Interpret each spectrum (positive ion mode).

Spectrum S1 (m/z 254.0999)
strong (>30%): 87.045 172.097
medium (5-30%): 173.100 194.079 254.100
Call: Assigned ions: 172.097 C8H14NO3+, 87.045 C4H7O2+. Tentatively 2-[acetyl(2-acetyloxyethyl)amino]ethyl acetate, CC(=O)OCCN(CCOC(C)=O)C(C)=O (C10H17NO5, [M+Na]+). Likely class: Carboxylic acids and derivatives. Confidence 0.65. Observed at 2.2 min.
Chance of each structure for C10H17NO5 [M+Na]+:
- 2-[acetyl(2-acetyloxyethyl)amino]ethyl acetate, CC(=O)OCCN(CCOC(C)=O)C(C)=O, p=0.65
- other, p=0.35

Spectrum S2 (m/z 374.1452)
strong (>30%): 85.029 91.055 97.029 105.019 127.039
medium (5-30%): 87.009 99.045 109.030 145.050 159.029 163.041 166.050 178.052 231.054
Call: Assigned ions: 127.039 C6H7O3+, 105.019 C3H5O4+, 91.055 C7H7+, 85.029 C4H5O2+. Tentatively O=C(O)CC(=O)OCC1OC(OCc2ccccc2)C(O)C(O)C1O or a related isomer (C16H20O9, [M+NH4]+). Confidence 0.53. Observed at 2.2 min.
Chance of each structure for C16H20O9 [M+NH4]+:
- O=C(O)CC(=O)OCC1OC(OCc2ccccc2)C(O)C(O)C1O, p=0.53
- other, p=0.47

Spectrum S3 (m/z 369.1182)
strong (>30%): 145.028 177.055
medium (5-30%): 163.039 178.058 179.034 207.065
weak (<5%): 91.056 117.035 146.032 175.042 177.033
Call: Tentatively 3-O-Feruloylquinic acid, COc1cc(C=CC(=O)OC2CC(O)(C(=O)O)CC(O)C2O)ccc1O (C17H20O9, [M+H]+). Confidence 0.68. Observed at 2.2 min.
Chance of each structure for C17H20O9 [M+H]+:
- 3-O-Feruloylquinic acid, COc1cc(C=CC(=O)OC2CC(O)(C(=O)O)CC(O)C2O)ccc1O, p=0.68
- COc1ccc(C=CC(=O)OC2CC(O)(C(=O)O)CC(O)C2O)cc1O, p=0.08
- 4-Feruloylquinic acid, COc1cc(C=CC(=O)OC2C(O)CC(O)(C(=O)O)CC2O)ccc1O, p=0.04
- other, p=0.20

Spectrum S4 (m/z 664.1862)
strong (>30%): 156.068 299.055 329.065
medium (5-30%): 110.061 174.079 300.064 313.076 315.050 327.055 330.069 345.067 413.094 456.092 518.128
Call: Precursor loses C6H10O4 to 518.128. Main product ions: 329.065 C17H13O7+, 299.055 C16H11O6+. C30H34NO16+; most likely C30H33NO16 as [M+H]+. No structure assigned. Confidence 0.87. Observed at 2.2 min.

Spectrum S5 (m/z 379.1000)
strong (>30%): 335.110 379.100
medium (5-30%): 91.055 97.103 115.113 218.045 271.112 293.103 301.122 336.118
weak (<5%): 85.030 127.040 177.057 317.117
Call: Fragment formulas: 335.110 C15H20NaO7+, 293.103 C15H17O6+. Best ion formula, uncertain: C16H20NaO9+. Observed at 2.2 min.

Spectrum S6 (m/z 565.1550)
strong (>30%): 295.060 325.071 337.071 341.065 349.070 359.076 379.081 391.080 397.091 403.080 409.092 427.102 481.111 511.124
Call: Precursor loses 3 H2O to 511.124. Fragments: 511.124 C26H23O11+, 427.102 C22H19O9+, 359.076 C18H15O8+, 337.071 C19H13O6+, 325.071 C18H13O6+, 295.060 C17H11O5+. Composition C26H29O14+; not identified further. Likely class: Flavonoids. Confidence 1.00. Observed at 2.2 min.

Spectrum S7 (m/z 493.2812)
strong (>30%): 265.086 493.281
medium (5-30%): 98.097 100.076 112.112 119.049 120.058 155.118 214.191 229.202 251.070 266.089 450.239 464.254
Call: Fragment formulas: 265.086 C17H13O3+, 251.070 C16H11O3+, 155.118 C8H15N2O+. Tentatively O=C1C2c3cc(ccc3OC2c2ccc(O)cc2)C2CC(O)=NCCCN1CCCCNCCCN2 or a related isomer (C28H36N4O4, [M+H]+). Confidence 0.52. Observed at 2.2 min.
Chance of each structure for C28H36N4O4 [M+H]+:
- O=C1C2c3cc(ccc3OC2c2ccc(O)cc2)C2CC(O)=NCCCN1CCCCNCCCN2, p=0.35
- O=C1CC2NCCCNCCCCN(CCCN1)C(=O)C=Cc1ccc(O)c(c1)Oc1ccc2cc1, p=0.12
- O=C1CC2NCCCNCCCCN(CCCN1)C(=O)C1c3c(cccc32)OC1c1ccc(O)cc1, p=0.11
- O=C1CC2NCCCCNCCCN(CCCN1)C(=O)C1c3cc2ccc3OC1c1ccc(O)cc1, p=0.06
- other, p=0.36

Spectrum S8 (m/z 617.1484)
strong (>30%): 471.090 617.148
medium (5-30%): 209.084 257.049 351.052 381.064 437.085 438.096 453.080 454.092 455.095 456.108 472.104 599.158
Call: Precursor loses C6H12O6 to 437.085. Fragment formulas: 471.090 C21H20NaO11+, 455.095 C21H20NaO10+, 453.080 C21H18NaO10+, 437.085 C21H18NaO9+, 381.064 C11H18NaO13+, 351.052 C19H11O7+. Likely 2''-O-rhamnosylisoorietin, CC1OC(OC2C(c3c(O)cc4oc(-c5ccc(O)c(O)c5)cc(=O)c4c3O)OC(CO)C(O)C2O)C(O)C(O)C1O or a close isomer (C27H30O15, [M+Na]+). Confidence 0.84. Observed at 2.2 min.

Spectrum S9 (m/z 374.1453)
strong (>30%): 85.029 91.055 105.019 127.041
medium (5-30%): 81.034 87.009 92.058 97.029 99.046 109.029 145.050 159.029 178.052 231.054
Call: Main product ions: 105.019 C3H5O4+, 97.029 C5H5O2+, 91.055 C7H7+, 85.029 C4H5O2+. Tentatively O=C(O)CC(=O)OCC1OC(OCc2ccccc2)C(O)C(O)C1O or a related isomer (C16H20O9, [M+NH4]+). Likely class: Organooxygen compounds. Confidence 0.55. Observed at 2.3 min.
Chance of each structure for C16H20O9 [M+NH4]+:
- O=C(O)CC(=O)OCC1OC(OCc2ccccc2)C(O)C(O)C1O, p=0.55
- other, p=0.45

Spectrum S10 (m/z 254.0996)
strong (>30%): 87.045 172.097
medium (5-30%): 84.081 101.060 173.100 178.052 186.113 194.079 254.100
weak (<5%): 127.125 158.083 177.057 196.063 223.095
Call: Tentatively 2-[acetyl(2-acetyloxyethyl)amino]ethyl acetate, CC(=O)OCCN(CCOC(C)=O)C(C)=O (C10H17NO5, [M+Na]+). Confidence 0.63. Observed at 2.3 min.
Chance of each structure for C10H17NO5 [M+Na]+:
- 2-[acetyl(2-acetyloxyethyl)amino]ethyl acetate, CC(=O)OCCN(CCOC(C)=O)C(C)=O, p=0.63
- other, p=0.37

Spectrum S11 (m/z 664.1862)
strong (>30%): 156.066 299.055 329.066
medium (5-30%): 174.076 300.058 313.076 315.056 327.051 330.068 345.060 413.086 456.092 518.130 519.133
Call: Precursor loses C6H10O4 to 518.130. Fragment formulas: 329.066 C17H13O7+, 156.066 C7H10NO3+. C30H34NO16+; most likely C30H33NO16 as [M+H]+. No structure assigned. Confidence 0.87. Observed at 2.3 min.

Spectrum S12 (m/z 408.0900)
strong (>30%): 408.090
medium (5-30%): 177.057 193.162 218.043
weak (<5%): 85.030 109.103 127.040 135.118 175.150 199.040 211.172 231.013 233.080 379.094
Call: Best ion formula, uncertain: C16H19NNaO10+. This scan alone may not settle the call. Confidence 0.72. Observed at 2.3 min.

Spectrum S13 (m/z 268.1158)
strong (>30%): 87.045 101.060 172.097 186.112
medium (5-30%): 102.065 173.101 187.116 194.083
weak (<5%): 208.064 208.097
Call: C11H19NNaO5+; most likely C11H19NO5 as [M+Na]+. No structure assigned. Another ion of the same compound would help confirm this. Confidence 0.83. Observed at 2.3 min.

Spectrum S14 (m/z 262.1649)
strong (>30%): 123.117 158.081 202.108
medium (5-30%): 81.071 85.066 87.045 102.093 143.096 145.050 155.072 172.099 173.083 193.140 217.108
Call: Fragment formulas: 202.108 C9H16NO4+, 158.081 C7H12NO3+. Best ion formula, uncertain: C12H24NO5+. Confidence 0.66. Observed at 2.3 min.

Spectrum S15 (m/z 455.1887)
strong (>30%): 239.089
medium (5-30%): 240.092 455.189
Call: Likely metal adduct ion. Confidence 0.53. Observed at 2.3 min.

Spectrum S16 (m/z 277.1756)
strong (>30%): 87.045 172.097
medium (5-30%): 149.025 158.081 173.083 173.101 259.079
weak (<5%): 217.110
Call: Best ion formula, uncertain: C12H25N2O5+. Confidence 0.90. Observed at 2.4 min.

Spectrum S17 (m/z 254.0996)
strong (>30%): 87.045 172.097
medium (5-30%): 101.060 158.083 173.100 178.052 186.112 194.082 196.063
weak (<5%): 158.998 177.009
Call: Fragments: 186.112 C9H16NO3+, 172.097 C8H14NO3+, 87.045 C4H7O2+. Tentatively 2-[acetyl(2-acetyloxyethyl)amino]ethyl acetate, CC(=O)OCCN(CCOC(C)=O)C(C)=O (C10H17NO5, [M+Na]+). Confidence 0.63. Observed at 2.4 min.
Chance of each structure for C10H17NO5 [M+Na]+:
- 2-[acetyl(2-acetyloxyethyl)amino]ethyl acetate, CC(=O)OCCN(CCOC(C)=O)C(C)=O, p=0.63
- other, p=0.37

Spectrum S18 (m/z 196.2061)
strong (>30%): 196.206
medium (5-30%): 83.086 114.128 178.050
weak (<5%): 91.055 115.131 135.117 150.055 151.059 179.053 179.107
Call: Fragment formulas: 114.128 C7H16N+, 83.086 C6H11+. Likely N,N-Dicyclohexylmethylamine, CN(C1CCCCC1)C1CCCCC1 (C13H25N, [M+H]+). Likely class: Organonitrogen compounds. Confidence 0.78. Observed at 2.4 min.
Chance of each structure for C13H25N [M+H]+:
- N,N-Dicyclohexylmethylamine, CN(C1CCCCC1)C1CCCCC1, p=0.78
- N-hept-6-enylcyclohexanamine, C=CCCCCCNC1CCCCC1, p=0.16
- other, p=0.06

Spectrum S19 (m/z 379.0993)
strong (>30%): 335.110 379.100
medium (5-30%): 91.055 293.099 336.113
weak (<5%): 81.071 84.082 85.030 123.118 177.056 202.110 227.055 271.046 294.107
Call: Precursor loses CO2 to 335.110, C3H2O3 to 293.099. Assigned ions: 335.110 C15H20NaO7+, 271.046 C11H11O8+, 227.055 C10H11O6+, 91.055 C7H7+. Tentatively O=C(O)CC(=O)OCC1OC(OCc2ccccc2)C(O)C(O)C1O or a related isomer (C16H20O9, [M+Na]+). Confidence 0.65. Observed at 2.4 min.
Chance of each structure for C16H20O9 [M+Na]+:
- O=C(O)CC(=O)OCC1OC(OCc2ccccc2)C(O)C(O)C1O, p=0.65
- Cc1ccc(OC2OC(COC(=O)CC(=O)O)C(O)C(O)C2O)cc1 (in silico), p=0.03
- other, p=0.32

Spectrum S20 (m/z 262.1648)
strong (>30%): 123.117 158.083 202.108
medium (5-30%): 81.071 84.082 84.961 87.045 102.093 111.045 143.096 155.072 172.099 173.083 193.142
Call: Peaks explained: 202.108 C9H16NO4+, 123.117 C9H15+, 87.045 C4H7O2+, 84.082 C5H10N+. Best ion formula, uncertain: C12H24NO5+. Much of the strong signal is not assigned to this ion. Observed at 2.4 min.

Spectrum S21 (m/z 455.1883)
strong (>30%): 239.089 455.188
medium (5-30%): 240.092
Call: Likely metal adduct ion. Confidence 0.53. Observed at 2.4 min.

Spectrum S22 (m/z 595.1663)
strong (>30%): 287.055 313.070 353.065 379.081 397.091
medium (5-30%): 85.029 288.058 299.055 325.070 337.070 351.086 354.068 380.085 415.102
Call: Peaks explained: 397.091 C21H17O8+, 353.065 C19H13O7+, 313.070 C17H13O6+, 287.055 C15H11O6+. Composition C27H31O15+; not identified further. Confidence 1.00. Observed at 2.4 min.

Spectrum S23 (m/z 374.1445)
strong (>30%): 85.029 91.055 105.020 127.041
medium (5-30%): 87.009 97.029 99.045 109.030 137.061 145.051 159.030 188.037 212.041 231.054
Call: Tentatively O=C(O)CC(=O)OCC1OC(OCc2ccccc2)C(O)C(O)C1O or a related isomer (C16H20O9, [M+NH4]+). This scan alone may not settle the call. Confidence 0.51. Observed at 2.4 min.
Chance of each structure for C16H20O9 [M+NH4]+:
- O=C(O)CC(=O)OCC1OC(OCc2ccccc2)C(O)C(O)C1O, p=0.51
- other, p=0.49

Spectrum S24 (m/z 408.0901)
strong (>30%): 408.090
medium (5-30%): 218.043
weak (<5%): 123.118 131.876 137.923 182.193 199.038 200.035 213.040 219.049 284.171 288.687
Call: Peaks explained: 218.043 C9H9NNaO4+, 213.040 C9H9O6+, 200.035 C11H6NO3+. C16H19NNaO10+; most likely C16H19NO10 as [M+Na]+. No structure assigned. Confidence 0.71. Observed at 2.5 min.
Chance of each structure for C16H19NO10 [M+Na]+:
- COC(=O)C1OC(OC2Oc3cc(OC)ccc3NC2=O)C(O)C(O)C1O (in silico), p=0.15
- other, p=0.85

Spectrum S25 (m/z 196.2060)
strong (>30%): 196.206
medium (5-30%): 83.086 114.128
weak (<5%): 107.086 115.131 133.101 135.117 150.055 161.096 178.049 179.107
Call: Fragments: 114.128 C7H16N+, 107.086 C8H11+, 83.086 C6H11+. Tentatively N,N-Dicyclohexylmethylamine, CN(C1CCCCC1)C1CCCCC1 (C13H25N, [M+H]+). Likely class: Organonitrogen compounds. Confidence 0.65. Observed at 2.5 min.
Chance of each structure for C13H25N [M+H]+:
- N,N-Dicyclohexylmethylamine, CN(C1CCCCC1)C1CCCCC1, p=0.65
- N-hept-6-enylcyclohexanamine, C=CCCCCCNC1CCCCC1, p=0.11
- other, p=0.24

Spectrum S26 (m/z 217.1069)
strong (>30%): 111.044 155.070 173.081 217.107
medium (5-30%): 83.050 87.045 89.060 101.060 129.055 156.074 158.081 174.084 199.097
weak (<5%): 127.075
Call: Fragments: 173.081 C8H13O4+, 155.070 C8H11O3+, 111.044 C6H7O2+. Tentatively Lactone G (AA-DEG), O=C1CCCCC(=O)OCCOCCO1 or a related isomer (C10H16O5, [M+H]+). Confidence 0.62. Observed at 2.5 min.
Chance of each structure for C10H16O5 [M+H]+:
- Lactone G (AA-DEG), O=C1CCCCC(=O)OCCOCCO1, p=0.31
- other, p=0.69

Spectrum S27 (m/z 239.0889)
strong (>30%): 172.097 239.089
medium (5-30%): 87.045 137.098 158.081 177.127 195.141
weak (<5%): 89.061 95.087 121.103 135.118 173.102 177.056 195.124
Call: Best ion formula, uncertain: C10H16NaO5+. Another ion of the same compound would help confirm this. Observed at 2.5 min.

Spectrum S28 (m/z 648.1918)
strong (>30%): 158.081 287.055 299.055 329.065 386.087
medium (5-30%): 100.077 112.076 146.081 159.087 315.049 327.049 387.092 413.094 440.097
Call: Ranked ion formulas (unconfirmed): C30H34NO15+, score 0.71. If C30H34NO15+: peaks explained: 386.087 C19H16NO8+, 329.065 C17H13O7+, 287.055 C15H11O6+, 158.081 C7H12NO3+. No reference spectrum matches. Observed at 2.5 min.

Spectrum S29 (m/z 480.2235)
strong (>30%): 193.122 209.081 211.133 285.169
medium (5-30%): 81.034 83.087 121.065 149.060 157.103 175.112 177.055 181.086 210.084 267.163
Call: C24H34NO9+; most likely C24H30O9 as [M+NH4]+. No structure assigned. This scan alone may not settle the call. Confidence 0.88. Observed at 2.5 min.

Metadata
Species: Zea mays
MS platform: Q-Exactive
Health: healthy
Method: Q-Exactive LC-MS/MS
Dataset: 3D-Maize I
Accession: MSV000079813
